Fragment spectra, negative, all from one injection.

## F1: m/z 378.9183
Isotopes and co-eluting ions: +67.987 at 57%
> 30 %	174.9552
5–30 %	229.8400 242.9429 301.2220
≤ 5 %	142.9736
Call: Likely inorganic or metal-containing ion. A better scan would help confirm this. Estimated probability 0.78. Retention 23.3 min. Collision energy 25.

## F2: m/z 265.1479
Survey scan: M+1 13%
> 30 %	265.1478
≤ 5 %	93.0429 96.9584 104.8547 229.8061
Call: Likely inorganic or metal-containing ion. A better scan would help confirm this. Estimated probability 0.78. Retention 23.4 min. Collision energy 25.

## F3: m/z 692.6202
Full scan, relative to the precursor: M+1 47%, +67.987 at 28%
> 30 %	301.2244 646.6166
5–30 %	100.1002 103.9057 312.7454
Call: Composition C43H82NO5-; not identified further. Retention 23.3 min. Collision energy 25.

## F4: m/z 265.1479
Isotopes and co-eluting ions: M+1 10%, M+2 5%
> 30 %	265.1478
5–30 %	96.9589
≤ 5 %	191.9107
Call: Tentative composition C12H25O4S-. A better scan would help confirm this. Retention 23.0 min. Collision energy 25.

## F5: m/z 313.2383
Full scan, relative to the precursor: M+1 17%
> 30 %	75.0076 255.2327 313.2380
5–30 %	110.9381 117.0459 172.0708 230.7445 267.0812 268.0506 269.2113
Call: Tentative composition C18H33O4-. A better scan would help confirm this. Retention 23.3 min. Collision energy 25.

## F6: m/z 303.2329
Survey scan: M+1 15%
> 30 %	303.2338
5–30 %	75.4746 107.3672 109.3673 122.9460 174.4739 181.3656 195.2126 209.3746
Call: Composition C20H31O2-; not identified further. A better scan would help confirm this. Retention 23.3 min. Collision energy 25.

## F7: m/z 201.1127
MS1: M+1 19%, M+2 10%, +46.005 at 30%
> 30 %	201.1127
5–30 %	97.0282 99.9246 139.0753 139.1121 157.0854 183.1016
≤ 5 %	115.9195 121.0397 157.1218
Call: Tentative composition C10H17O4-. A better scan would help confirm this. Retention 23.0 min. Collision energy 25.

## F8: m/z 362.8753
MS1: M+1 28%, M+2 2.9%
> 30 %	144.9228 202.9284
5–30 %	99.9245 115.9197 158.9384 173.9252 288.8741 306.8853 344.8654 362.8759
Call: Likely inorganic or metal-containing ion. Estimated probability 0.80. Retention 23.4 min. Collision energy 25.

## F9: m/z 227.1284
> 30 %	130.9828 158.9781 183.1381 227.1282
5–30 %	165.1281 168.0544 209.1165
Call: Composition C12H19O4-; not identified further. The spectrum may be mixed. Retention 23.2 min. Collision energy 25.

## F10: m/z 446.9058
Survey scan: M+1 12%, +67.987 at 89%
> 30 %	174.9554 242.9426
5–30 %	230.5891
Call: Likely inorganic or metal-containing ion. A better scan would help confirm this. Estimated probability 0.78. Retention 23.1 min. Collision energy 25.

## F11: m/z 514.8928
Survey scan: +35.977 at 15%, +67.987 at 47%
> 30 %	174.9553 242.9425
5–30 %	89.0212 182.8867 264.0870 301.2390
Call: Likely inorganic or metal-containing ion. Estimated probability 0.65. Retention 23.1 min. Collision energy 25.

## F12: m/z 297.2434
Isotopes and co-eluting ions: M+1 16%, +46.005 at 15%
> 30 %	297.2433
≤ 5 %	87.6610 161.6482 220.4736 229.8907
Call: Composition C18H33O3-; not identified further. A better scan would help confirm this. Retention 23.0 min. Collision energy 25.

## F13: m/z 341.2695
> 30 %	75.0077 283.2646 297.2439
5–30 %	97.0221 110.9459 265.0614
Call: Tentative composition C20H37O4-. A better scan would help confirm this. The spectrum may be mixed. Retention 23.1 min. Collision energy 25.

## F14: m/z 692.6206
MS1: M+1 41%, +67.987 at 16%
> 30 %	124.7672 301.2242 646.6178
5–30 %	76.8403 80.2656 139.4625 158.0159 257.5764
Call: Tentative composition C43H82NO5-. Retention 23.0 min. Collision energy 25.

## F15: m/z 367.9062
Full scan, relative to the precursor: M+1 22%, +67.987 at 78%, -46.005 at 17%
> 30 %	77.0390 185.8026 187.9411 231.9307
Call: Likely inorganic or metal-containing ion. Estimated probability 0.65. Retention 23.1 min. Collision energy 25.

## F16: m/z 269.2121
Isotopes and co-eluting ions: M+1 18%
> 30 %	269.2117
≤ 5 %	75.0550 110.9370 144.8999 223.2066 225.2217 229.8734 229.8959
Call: Composition C16H29O3-; not identified further. A better scan would help confirm this. Retention 23.1 min. Collision energy 25.

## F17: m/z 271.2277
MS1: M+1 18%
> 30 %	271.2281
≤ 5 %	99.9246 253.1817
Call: Composition C16H31O3-; not identified further. A better scan would help confirm this. Retention 23.3 min. Collision energy 25.

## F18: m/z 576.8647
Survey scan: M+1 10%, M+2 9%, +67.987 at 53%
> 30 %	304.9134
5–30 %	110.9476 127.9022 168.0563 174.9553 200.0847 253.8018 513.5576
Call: Likely inorganic or metal-containing ion. Estimated probability 0.65. Retention 23.1 min. Collision energy 25.

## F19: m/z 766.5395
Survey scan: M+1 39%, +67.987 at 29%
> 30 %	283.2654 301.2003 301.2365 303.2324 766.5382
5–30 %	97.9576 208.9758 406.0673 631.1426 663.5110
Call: Composition C43H77NO8P-; not identified further. A better scan would help confirm this. Retention 23.3 min. Collision energy 25.

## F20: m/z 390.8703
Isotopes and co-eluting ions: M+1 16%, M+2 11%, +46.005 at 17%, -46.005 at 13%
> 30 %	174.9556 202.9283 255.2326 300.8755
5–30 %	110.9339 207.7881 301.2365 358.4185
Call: Likely inorganic or metal-containing ion. Estimated probability 0.80. Retention 23.0 min. Collision energy 25.

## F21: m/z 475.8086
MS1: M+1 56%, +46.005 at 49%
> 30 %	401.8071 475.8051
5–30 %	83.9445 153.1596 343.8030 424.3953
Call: Likely inorganic or metal-containing ion. Estimated probability 0.65. Retention 23.0 min. Collision energy 25.

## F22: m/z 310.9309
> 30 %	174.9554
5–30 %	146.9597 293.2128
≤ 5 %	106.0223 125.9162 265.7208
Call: Likely inorganic or metal-containing ion. Estimated probability 0.80. The spectrum may be mixed. Retention 23.2 min. Collision energy 25.

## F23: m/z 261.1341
> 30 %	125.0967 [C8H13O-] 187.0970 [C9H15O4- (loss of C3H6O2)] 261.1351 [C12H21O6- (precursor)]
5–30 %	152.0476 168.0437 204.9834 215.8395
Call: Tentative composition C12H21O6-. Estimated probability 0.85. The spectrum may be mixed. Retention 23.1 min. Collision energy 25.

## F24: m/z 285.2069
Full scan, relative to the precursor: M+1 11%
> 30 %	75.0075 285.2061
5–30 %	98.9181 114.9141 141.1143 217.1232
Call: Tentative composition C16H29O4-. Retention 23.1 min. Collision energy 25.

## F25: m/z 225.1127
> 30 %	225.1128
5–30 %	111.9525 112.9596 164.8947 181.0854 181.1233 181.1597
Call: Tentative composition C12H17O4-. The spectrum may be mixed. Retention 23.1 min. Collision energy 25.

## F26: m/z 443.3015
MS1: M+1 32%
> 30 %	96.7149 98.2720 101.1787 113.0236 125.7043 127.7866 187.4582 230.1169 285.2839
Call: Tentative composition C24H43O7-. A better scan would help confirm this. Some main peaks are unassigned, so the spectrum may be mixed. Retention 23.3 min. Collision energy 25.

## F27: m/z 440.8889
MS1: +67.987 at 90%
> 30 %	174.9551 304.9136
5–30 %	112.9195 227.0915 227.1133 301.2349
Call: Likely inorganic or metal-containing ion. A better scan would help confirm this. Estimated probability 0.78. Retention 22.9 min. Collision energy 25.

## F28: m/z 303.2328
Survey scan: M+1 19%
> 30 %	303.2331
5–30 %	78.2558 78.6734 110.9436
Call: Composition C20H31O2-; not identified further. May be an in-source fragment. Retention 23.0 min. Collision energy 25.

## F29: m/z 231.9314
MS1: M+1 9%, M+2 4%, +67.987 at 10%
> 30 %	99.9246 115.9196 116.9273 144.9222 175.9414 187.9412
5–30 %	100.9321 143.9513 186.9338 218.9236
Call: Likely inorganic or metal-containing ion. Estimated probability 0.80. Retention 23.1 min. Collision energy 25.

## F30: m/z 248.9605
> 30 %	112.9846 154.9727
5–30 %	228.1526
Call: Likely inorganic or metal-containing ion. A better scan would help confirm this. Estimated probability 0.78. The spectrum may be mixed. Retention 23.3 min. Collision energy 25.

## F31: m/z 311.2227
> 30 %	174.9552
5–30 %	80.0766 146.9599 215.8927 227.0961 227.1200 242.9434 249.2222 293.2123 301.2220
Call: Tentative composition C18H31O4-. Some main peaks are unassigned, so the spectrum may be mixed. The spectrum may be mixed. Retention 23.2 min. Collision energy 25.

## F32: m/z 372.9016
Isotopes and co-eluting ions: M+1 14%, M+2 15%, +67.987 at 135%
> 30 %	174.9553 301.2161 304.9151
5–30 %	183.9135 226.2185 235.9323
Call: Likely inorganic or metal-containing ion. A better scan would help confirm this. Estimated probability 0.78. Retention 23.4 min. Collision energy 25.

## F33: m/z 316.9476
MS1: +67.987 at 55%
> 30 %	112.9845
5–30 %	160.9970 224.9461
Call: Likely inorganic or metal-containing ion. A better scan would help confirm this. Estimated probability 0.78. Retention 23.1 min. Collision energy 25.

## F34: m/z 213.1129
> 30 %	118.9235 169.1229 [C10H17O2- (loss of CO2)] 213.1141 [C11H17O4- (precursor)]
5–30 %	125.0238 [C6H5O3- (loss of C5H12O)] 151.0751 151.1118 [C10H15O- (loss of CH2O3)] 168.0605 169.0862 [C9H13O3- (loss of C2H4O)] 195.1017 [C11H15O3- (loss of H2O)] 197.9921
Call: Tentative composition C11H17O4-. Estimated probability 0.80. The spectrum may be mixed. Retention 23.1 min. Collision energy 25.

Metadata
Mass spectrometer: Thermo Q Exactive Plus Orbitrap
Method: negative mode, reversed phase C18
Run type: pooled QC
Sample: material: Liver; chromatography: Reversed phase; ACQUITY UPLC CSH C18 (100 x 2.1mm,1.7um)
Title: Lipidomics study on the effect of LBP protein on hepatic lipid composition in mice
